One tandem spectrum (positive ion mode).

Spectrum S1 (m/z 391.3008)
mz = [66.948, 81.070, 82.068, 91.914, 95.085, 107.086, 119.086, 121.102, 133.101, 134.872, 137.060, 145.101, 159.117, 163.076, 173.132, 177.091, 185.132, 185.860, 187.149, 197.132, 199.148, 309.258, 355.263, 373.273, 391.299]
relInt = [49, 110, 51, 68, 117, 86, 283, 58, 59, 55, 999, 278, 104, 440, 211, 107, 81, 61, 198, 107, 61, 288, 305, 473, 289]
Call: Ion formula probably C28H39O+. A better scan would help confirm this. Much of the strong signal is not assigned to this ion. Elutes at 323 s.

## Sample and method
Sample origin: Mus musculus
Acquired on: Q Exactive
Preparation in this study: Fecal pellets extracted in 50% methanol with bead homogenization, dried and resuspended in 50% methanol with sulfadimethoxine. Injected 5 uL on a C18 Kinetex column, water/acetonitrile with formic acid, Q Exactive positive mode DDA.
Sample metadata: latitude and longitude as deposited: 40.10 N, 107.25 W; setting: normal light:dark cycle; material: feces; method: C18 reverse phase, positive mode, Q Exactive; treatment: vehicle (borate-buffered saline); strain: C57BL/6N; social defeat: SD; time: day -1
Study: ONR Primary - Stool
Keywords: GNPS, stool, sleep, metabolomics
Accession: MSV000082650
